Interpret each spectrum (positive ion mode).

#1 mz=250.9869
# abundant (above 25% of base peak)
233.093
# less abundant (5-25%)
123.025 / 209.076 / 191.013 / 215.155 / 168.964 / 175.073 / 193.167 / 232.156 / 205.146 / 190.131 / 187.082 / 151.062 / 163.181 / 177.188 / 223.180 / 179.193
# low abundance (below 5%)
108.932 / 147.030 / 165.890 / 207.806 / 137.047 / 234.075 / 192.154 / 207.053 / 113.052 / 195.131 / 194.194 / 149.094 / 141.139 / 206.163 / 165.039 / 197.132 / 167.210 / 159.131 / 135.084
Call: Likely inorganic or metal-containing ion. This scan alone may not settle the call. Estimated probability 0.78. Retention time: 80.7 min.

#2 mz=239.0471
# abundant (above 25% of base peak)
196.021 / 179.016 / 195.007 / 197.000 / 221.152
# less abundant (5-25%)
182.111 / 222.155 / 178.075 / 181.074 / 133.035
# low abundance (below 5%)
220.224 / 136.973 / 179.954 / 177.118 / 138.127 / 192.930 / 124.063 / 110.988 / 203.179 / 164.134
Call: Likely inorganic or metal-containing ion. This scan alone may not settle the call. Estimated probability 0.78. Retention time: 80.7 min.

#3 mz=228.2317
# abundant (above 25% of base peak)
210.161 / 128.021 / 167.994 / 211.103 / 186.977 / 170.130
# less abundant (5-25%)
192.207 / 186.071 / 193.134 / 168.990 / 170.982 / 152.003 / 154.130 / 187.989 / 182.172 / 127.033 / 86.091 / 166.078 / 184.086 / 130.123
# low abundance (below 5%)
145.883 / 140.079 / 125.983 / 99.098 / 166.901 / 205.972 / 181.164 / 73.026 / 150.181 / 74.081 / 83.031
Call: Ion formula probably C14H30NO+. This scan alone may not settle the call. Some main peaks are unassigned, so the spectrum may be mixed. Retention time: 80.8 min.

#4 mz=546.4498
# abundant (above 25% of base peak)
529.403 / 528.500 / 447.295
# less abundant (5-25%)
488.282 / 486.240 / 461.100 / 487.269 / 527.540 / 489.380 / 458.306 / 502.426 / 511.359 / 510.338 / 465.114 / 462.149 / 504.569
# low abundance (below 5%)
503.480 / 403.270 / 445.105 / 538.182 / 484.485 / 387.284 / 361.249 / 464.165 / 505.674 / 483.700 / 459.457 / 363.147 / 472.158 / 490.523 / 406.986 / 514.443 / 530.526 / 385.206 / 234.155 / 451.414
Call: Ion formula C34H60NO4+; adduct and structure open. This scan alone may not settle the call. Some main peaks are unassigned, so the spectrum may be mixed. Retention time: 80.9 min.

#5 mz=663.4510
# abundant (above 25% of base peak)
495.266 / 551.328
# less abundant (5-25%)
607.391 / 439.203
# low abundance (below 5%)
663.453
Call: [M+H]+ of C42H63O4P; best candidate, uncertain: Tris(2,4-di-tert-butylphenyl)phosphate, CC(C)(C)c1ccc(OP(=O)(Oc2ccc(C(C)(C)C)cc2C(C)(C)C)Oc2ccc(C(C)(C)C)cc2C(C)(C)C)c(C(C)(C)C)c1. Estimated probability 0.54. Retention time: 80.9 min.
Peak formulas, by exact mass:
- 439.203 C26H32O4P+
- 495.266 C30H40O4P+
- 551.328 C34H48O4P+
- 607.391 C38H56O4P+
- 663.453 C42H64O4P+ precursor
Structure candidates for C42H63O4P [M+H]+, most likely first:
- Tris(2,4-di-tert-butylphenyl)phosphate, CC(C)(C)c1ccc(OP(=O)(Oc2ccc(C(C)(C)C)cc2C(C)(C)C)Oc2ccc(C(C)(C)C)cc2C(C)(C)C)c(C(C)(C)C)c1, p=0.54
- tris(3,5-ditert-butylphenyl) phosphate, CC(C)(C)c1cc(OP(=O)(Oc2cc(C(C)(C)C)cc(C(C)(C)C)c2)Oc2cc(C(C)(C)C)cc(C(C)(C)C)c2)cc(C(C)(C)C)c1, p=0.04
- other, p=0.42

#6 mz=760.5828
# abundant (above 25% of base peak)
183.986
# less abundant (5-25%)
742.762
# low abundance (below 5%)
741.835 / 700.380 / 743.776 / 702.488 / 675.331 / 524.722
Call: Ion formula C42H83NO8P+; adduct and structure open. This scan alone may not settle the call. Retention time: 80.9 min.

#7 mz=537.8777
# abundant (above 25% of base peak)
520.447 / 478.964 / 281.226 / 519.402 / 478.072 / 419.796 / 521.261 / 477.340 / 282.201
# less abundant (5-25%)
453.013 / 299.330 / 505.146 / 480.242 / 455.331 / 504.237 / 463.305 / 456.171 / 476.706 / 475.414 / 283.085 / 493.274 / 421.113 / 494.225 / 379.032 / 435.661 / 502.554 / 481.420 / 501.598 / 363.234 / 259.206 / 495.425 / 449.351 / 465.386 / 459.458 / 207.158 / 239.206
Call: Likely inorganic or metal-containing ion. This scan alone may not settle the call. Estimated probability 0.78. Retention time: 80.9 min.

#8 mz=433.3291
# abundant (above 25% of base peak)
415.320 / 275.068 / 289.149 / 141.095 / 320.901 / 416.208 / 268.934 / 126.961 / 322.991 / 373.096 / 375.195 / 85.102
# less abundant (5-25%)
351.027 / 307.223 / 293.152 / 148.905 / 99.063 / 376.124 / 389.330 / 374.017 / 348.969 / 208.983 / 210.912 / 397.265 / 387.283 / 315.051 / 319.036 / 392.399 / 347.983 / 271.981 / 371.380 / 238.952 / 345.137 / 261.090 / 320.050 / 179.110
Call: Ion formula C27H45O4+; adduct and structure open. Some main peaks are unassigned, so the spectrum may be mixed. Retention time: 81.0 min.

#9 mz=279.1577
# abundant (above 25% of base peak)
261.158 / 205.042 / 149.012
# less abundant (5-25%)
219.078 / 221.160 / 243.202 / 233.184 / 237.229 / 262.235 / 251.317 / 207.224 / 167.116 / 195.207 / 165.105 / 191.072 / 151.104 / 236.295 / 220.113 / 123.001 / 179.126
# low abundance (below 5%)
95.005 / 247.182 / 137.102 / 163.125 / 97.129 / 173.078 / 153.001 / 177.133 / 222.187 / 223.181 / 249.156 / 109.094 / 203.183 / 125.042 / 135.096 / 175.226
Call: Ion formula probably C16H23O4+. This scan alone may not settle the call. Some main peaks are unassigned, so the spectrum may be mixed. Retention time: 81.0 min.

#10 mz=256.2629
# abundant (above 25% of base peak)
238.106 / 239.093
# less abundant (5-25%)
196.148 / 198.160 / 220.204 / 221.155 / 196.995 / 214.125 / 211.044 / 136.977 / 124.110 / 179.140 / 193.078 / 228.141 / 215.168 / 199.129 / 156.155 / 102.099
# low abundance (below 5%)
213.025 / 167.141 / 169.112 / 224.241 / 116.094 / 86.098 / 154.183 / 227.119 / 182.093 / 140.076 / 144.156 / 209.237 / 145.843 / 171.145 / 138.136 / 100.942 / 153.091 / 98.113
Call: Ion formula probably C16H34NO+. This scan alone may not settle the call. Some main peaks are unassigned, so the spectrum may be mixed. Retention time: 81.1 min.

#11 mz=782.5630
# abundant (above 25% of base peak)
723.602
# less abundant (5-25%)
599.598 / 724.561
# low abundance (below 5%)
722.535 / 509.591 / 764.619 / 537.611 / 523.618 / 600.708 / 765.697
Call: Ion formula C42H82NNaO8P+; adduct and structure open. This scan alone may not settle the call. Retention time: 81.3 min.

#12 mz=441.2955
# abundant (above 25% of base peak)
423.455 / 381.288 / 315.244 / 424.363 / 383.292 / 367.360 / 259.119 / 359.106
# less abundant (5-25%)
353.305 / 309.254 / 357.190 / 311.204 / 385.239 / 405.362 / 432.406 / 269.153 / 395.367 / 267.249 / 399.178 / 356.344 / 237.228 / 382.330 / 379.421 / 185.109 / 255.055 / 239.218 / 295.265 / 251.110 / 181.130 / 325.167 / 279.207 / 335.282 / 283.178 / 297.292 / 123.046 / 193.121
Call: Ion formula C26H42NaO4+; adduct and structure open. This ion alone may not settle the call. Retention time: 81.4 min.

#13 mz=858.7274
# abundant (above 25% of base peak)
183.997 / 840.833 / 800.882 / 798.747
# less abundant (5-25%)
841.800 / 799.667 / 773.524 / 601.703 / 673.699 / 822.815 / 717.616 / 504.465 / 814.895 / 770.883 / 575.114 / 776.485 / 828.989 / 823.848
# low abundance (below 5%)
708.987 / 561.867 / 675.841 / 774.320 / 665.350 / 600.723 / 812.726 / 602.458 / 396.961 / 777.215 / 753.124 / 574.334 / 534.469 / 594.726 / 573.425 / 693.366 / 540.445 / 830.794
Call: Ion formula probably C50H101NO7P+. This ion alone may not settle the call. Some main peaks are unassigned, so the spectrum may be mixed. Retention time: 81.4 min.

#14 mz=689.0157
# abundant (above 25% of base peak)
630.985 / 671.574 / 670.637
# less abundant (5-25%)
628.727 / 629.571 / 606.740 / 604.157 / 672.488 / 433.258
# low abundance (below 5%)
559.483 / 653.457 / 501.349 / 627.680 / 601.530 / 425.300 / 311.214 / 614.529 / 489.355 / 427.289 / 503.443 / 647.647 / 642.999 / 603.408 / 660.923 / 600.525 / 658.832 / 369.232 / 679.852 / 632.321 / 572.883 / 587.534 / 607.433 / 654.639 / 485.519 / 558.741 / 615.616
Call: Likely inorganic or metal-containing ion. Estimated probability 0.65. Retention time: 81.4 min.

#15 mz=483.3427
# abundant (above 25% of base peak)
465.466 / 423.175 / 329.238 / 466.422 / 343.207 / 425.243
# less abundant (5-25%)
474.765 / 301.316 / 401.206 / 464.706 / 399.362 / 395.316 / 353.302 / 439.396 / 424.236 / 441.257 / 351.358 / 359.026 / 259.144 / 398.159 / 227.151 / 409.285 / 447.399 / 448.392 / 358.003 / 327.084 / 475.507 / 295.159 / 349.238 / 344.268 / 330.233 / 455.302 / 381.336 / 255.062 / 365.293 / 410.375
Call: Ion formula probably C29H48NaO4+. This ion alone may not settle the call. Retention time: 81.5 min.

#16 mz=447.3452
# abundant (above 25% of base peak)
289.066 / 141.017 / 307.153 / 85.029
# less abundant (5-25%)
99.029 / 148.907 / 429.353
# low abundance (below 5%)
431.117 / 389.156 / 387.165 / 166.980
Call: Ion formula probably C28H47O4+. This scan alone may not settle the call. Some main peaks are unassigned, so the spectrum may be mixed. Retention time: 81.6 min.

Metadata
Organism or sample type: Homo sapiens
Instrument: LTQ Orbitrap Velos
Method: lipidomics, positive mode
Time: 12 hours
Material: Calu-3 2B4 cells
Treatment: MERS-CoV delta16 mutant infection
Title: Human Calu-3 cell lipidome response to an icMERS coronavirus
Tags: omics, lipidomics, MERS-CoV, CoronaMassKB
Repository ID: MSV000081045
